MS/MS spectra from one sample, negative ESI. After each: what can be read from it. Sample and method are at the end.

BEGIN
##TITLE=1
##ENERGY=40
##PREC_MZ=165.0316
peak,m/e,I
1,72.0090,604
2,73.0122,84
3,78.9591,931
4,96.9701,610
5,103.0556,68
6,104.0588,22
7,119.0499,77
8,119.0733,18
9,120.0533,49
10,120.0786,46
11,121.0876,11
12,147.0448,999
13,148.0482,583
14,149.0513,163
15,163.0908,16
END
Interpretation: Precursor loses C5H8 to 96.9701. tR 4.2 min.

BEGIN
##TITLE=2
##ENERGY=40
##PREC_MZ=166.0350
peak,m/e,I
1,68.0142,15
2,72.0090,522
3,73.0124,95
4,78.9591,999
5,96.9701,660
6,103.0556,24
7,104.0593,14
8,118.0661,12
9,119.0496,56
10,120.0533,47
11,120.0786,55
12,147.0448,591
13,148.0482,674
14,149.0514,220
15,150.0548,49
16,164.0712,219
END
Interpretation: Ion formula C5H10O4P-; adduct and structure open. What was isolated is the M+1 isotope of that ion. tR 4.2 min.

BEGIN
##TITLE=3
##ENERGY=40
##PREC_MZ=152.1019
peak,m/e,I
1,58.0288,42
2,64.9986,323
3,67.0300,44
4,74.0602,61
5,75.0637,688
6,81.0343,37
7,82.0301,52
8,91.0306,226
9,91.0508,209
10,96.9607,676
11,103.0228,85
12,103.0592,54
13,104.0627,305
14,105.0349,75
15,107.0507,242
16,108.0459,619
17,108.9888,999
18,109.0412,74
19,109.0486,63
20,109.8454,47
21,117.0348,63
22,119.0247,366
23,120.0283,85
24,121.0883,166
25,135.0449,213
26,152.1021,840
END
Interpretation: No annotation. tR 4.2 min.

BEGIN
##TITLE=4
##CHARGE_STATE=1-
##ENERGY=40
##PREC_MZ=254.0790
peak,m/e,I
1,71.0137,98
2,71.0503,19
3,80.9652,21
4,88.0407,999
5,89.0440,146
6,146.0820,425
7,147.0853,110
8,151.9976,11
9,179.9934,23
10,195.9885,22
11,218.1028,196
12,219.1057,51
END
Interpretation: Precursor loses HCl to 218.1028. tR 4.2 min.

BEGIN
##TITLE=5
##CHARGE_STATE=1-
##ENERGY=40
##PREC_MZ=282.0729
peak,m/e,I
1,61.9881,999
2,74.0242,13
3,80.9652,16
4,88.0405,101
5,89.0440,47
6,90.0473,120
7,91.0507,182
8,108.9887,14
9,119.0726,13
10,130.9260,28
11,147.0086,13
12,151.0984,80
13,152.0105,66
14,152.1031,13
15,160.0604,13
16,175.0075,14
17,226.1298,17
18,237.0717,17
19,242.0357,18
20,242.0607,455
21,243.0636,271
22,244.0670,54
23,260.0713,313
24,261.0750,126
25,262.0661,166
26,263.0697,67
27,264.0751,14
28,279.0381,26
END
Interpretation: No annotation. tR 4.2 min.

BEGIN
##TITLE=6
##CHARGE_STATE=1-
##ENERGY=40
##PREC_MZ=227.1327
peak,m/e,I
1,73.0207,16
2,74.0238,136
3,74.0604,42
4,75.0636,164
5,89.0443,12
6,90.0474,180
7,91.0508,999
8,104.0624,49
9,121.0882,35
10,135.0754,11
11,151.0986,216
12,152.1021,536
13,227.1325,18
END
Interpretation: Precursor loses C2H5NO2 to 152.1021. tR 4.2 min.

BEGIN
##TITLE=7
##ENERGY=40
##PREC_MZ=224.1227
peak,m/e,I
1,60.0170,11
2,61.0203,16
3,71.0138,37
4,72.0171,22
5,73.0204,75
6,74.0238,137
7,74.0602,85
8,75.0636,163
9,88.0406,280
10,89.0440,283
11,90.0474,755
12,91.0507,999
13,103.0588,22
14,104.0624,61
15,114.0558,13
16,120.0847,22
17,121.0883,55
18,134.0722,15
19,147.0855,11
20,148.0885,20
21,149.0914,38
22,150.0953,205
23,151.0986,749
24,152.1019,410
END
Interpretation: Unassigned. tR 4.2 min.

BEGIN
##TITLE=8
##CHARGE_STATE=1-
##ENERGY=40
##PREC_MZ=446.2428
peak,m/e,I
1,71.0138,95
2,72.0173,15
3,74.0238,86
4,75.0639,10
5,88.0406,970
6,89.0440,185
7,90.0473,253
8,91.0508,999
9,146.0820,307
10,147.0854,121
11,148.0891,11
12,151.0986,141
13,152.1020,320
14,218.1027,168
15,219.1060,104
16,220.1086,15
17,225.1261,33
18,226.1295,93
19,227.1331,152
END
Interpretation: No confident match or formula. tR 4.2 min.

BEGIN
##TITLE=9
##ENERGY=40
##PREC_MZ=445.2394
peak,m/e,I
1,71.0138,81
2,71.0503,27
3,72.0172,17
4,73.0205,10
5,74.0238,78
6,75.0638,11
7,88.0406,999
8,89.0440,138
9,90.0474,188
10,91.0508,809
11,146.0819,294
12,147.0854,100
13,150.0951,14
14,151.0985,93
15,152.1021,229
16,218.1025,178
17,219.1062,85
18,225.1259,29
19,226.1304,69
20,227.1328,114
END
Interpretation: No annotation. tR 4.2 min.

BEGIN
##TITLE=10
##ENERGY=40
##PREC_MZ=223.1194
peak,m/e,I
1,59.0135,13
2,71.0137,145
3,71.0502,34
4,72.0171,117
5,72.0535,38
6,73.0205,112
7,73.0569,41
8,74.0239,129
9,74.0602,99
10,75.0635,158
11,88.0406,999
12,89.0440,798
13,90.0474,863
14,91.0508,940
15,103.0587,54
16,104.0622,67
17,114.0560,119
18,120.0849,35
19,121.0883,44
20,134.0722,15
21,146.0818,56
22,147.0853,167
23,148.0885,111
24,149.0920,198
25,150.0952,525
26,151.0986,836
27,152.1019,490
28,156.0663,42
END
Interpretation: Precursor loses C2H5NO2 to 148.0885. tR 4.2 min.

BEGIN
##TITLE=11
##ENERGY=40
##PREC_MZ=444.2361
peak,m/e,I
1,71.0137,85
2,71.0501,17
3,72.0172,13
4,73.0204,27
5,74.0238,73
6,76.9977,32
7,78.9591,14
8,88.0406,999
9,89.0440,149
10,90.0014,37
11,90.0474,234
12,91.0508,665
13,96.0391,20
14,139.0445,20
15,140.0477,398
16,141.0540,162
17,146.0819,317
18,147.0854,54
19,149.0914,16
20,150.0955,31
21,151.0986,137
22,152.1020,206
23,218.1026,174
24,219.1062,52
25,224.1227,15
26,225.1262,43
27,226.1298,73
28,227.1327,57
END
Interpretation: No annotation. tR 4.2 min.

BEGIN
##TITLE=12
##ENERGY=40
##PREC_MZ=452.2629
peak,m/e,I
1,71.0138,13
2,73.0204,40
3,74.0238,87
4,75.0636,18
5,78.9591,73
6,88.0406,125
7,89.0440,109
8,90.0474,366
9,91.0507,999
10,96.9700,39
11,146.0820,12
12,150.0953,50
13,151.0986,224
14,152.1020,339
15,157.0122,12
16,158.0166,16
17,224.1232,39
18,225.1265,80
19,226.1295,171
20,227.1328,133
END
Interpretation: Not annotated. tR 4.2 min.

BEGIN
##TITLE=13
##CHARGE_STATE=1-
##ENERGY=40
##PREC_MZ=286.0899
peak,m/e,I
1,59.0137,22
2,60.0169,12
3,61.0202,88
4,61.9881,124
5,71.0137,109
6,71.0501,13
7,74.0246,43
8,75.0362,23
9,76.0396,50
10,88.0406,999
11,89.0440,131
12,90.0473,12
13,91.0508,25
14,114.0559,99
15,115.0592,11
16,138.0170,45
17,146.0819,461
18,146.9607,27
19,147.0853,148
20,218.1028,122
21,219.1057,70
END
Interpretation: Unassigned. tR 4.2 min.

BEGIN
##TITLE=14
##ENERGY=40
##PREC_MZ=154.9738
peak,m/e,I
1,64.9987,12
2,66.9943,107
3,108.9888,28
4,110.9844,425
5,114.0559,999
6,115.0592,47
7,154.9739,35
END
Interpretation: Precursor loses CO2 to 110.9844. tR 4.2 min.

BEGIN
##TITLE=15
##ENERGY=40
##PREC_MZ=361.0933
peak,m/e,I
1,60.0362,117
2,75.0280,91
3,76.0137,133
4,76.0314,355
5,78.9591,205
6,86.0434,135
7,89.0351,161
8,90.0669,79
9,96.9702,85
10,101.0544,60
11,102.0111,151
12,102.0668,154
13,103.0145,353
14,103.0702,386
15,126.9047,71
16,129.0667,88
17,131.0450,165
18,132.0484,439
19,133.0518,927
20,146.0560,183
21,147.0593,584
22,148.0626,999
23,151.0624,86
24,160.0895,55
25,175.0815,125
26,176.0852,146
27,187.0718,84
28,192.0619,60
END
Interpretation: No annotation. tR 4.2 min.

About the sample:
Sample origin: Caenorhabditis elegans
Sample: fraction: 4-4.5 min; method: negative mode; treatment: heat shock; fractionation: fraction 4-4.5 min
Study: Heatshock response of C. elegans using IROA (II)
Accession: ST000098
